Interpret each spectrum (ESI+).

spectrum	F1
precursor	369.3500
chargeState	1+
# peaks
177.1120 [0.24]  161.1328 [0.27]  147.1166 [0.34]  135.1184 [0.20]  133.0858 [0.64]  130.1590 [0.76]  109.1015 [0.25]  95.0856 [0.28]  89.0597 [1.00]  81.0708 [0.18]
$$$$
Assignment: Tentative composition C27H45+. Some main peaks are unassigned, so the spectrum may be mixed. RT 139 s.

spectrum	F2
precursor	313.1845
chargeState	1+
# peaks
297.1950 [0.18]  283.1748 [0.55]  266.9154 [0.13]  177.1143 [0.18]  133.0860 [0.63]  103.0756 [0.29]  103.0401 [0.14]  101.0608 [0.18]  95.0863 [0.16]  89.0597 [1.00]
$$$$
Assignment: Likely formula C13H28O8 ([M+H]+, ion C13H29O8+). Confidence 0.70. RT 143 s.
Possible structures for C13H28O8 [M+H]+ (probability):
  OCCOCCOCCOCC(O)COCCOCCO (in silico) (13%)
  pentaerythritol ethoxylate (3/4 EO/OH), OCCOCC(COCCO)(COCCO)COCCO (4%)
  OCCOCCOCCOCOCCOCCOCCO (3%)
  something else (80%)
Peak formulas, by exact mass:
  89.0597 C4H9O2+
  95.0863 C7H11+
  103.0756 C5H11O2+
  133.0860 C6H13O3+
  283.1748 C12H27O7+

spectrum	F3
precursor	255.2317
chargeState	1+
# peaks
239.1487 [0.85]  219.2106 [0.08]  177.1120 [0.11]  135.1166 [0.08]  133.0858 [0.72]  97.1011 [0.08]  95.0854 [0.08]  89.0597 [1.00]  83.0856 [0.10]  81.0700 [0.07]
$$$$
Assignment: Ion formula C16H31O2+; adduct and structure open. Some main peaks are unassigned, so the spectrum may be mixed. RT 144 s.

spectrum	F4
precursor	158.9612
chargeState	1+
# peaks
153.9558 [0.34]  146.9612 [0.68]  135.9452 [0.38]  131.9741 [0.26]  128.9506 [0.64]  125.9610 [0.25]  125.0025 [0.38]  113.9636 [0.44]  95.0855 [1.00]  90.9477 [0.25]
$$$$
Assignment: Likely inorganic or metal-containing ion. Confidence 0.80. RT 145 s.

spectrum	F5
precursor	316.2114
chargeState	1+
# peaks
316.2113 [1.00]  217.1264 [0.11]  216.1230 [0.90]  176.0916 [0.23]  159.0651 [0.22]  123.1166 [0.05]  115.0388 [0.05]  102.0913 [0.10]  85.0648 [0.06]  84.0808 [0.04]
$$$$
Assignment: [M+H]+ of C16H29NO5; best candidate, uncertain: COC(=O)CCC(=O)OCCN1C(C)(C)CC(O)CC1(C)C. Confidence 0.66. RT 145 s.
Possible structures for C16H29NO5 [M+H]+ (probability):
  COC(=O)CCC(=O)OCCN1C(C)(C)CC(O)CC1(C)C (66%)
  C=C(CC(=O)OC)OOCCN1C(C)(C)CC(O)CC1(C)C (6%)
  COC(=O)CCC(=O)OCCN1C(C)(C)CCC(O)C1(C)C (3%)
  something else (25%)
Peak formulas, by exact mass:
  84.0808 C5H10N+
  85.0648 C5H9O+
  102.0913 C5H12NO+
  115.0388 C5H7O3+
  159.0651 C7H11O4+
  176.0916 C7H14NO4+
  216.1230 C10H18NO4+
  316.2113 C16H30NO5+ precursor

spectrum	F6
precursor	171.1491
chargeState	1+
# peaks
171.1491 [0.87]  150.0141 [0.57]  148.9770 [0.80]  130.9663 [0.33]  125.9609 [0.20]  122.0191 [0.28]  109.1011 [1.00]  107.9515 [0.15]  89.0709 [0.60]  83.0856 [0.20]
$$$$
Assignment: Tentative composition C9H19N2O+. RT 145 s.

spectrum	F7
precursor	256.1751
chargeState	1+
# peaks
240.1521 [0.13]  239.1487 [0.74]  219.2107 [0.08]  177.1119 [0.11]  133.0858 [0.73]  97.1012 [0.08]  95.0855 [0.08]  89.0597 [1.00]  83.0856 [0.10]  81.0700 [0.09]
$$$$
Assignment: [M+NH4]+ of C10H22O6, probably pentaethylene glycol, OCCOCCOCCOCCOCCO. Likely class: Organooxygen compounds. Confidence 0.76. RT 149 s.
Possible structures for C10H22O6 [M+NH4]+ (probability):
  pentaethylene glycol, OCCOCCOCCOCCOCCO (76%)
  something else (24%)
Peak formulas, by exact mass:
  81.0700 C6H9+
  83.0856 C6H11+
  89.0597 C4H9O2+
  95.0855 C7H11+
  97.1012 C7H13+
  133.0858 C6H13O3+
  177.1119 C8H17O4+
  239.1487 C10H23O6+

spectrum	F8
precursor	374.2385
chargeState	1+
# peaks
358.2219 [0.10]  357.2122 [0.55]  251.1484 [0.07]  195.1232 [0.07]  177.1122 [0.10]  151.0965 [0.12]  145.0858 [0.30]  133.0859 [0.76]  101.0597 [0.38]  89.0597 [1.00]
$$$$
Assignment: [M+NH4]+ of C15H32O9; a weak lead is 1,3-bis[2-[2-(2-hydroxyethoxy)ethoxy]ethoxy]propan-2-ol, OCCOCCOCCOCC(O)COCCOCCOCCO or something close to it. Confidence 0.50. RT 151 s.
Possible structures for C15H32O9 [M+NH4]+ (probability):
  1,3-bis[2-[2-(2-hydroxyethoxy)ethoxy]ethoxy]propan-2-ol, OCCOCCOCCOCC(O)COCCOCCOCCO (32%)
  OCCOCCOCC(COCCOCCO)OCCOCCO (7%)
  OCCOCCOCCOCCOCCOCCOCC(O)CO (4%)
  something else (57%)
Peak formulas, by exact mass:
  89.0597 C4H9O2+
  101.0597 C5H9O2+
  133.0859 C6H13O3+
  145.0858 C7H13O3+
  151.0965 C6H15O4+
  177.1122 C8H17O4+
  195.1232 C8H19O5+
  357.2122 C15H33O9+

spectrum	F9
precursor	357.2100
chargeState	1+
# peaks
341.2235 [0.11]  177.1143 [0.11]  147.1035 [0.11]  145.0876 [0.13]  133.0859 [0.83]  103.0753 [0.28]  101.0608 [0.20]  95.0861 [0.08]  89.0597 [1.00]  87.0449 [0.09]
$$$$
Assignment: Likely formula C15H32O9 ([M+H]+, ion C15H33O9+). This scan alone may not settle the call. Confidence 0.74. RT 151 s.
Possible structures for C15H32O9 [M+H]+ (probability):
  1,3-bis[2-[2-(2-hydroxyethoxy)ethoxy]ethoxy]propan-2-ol, OCCOCCOCCOCC(O)COCCOCCOCCO (8%)
  OCCOCCOCCOCCOCC(O)COCCOCCO (in silico) (5%)
  something else (87%)
Peak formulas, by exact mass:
  87.0449 C4H7O2+
  89.0597 C4H9O2+
  95.0861 C7H11+
  103.0753 C5H11O2+
  133.0859 C6H13O3+

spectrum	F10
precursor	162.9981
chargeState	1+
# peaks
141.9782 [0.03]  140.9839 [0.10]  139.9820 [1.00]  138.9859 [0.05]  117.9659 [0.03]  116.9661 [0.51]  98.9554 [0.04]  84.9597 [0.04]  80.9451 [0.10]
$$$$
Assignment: Likely inorganic or metal-containing ion. Confidence 0.80. RT 152 s.

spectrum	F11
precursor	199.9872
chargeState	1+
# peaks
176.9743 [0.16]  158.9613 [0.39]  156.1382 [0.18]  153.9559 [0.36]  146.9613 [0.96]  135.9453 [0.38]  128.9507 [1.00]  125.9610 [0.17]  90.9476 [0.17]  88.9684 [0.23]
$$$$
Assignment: Likely inorganic or metal-containing ion. Confidence 0.80. RT 153 s.

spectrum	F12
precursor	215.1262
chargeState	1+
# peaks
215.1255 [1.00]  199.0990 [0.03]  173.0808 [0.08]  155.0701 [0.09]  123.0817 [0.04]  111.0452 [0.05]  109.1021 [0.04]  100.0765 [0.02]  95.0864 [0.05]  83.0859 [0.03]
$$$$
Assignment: Fragments with one fitting formula: 83.0859 C6H11+. No formula scored well. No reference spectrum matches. RT 157 s.

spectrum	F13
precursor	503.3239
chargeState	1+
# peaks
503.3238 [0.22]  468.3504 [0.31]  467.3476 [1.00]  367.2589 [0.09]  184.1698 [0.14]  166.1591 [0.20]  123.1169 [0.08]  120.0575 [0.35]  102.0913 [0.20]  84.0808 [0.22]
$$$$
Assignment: Precursor loses HCl to 467.3476. Fragments with one fitting formula: 166.1591 C11H20N+, 84.0808 C5H10N+. No formula scored well. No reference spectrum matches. RT 158 s.

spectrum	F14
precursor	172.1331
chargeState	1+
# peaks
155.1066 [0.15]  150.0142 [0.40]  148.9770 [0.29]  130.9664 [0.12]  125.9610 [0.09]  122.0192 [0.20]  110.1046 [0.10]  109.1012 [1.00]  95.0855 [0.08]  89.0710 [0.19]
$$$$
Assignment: Likely formula C9H14O2 ([M+NH4]+, ion C9H18NO2+). RT 161 s.

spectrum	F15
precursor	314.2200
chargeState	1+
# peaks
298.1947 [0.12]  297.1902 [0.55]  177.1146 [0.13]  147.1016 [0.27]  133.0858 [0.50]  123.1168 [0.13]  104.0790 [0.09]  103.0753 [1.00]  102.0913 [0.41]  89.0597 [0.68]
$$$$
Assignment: Fragments with one fitting formula: 89.0597 C4H9O2+. No formula scored well. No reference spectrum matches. RT 164 s.

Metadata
The study covers: Homo sapiens, Propionibacterium acnes
Instrument: Q Exactive
Preparation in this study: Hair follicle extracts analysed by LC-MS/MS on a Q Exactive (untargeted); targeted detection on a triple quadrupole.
Study: hair follicles propimycin detection
Tags: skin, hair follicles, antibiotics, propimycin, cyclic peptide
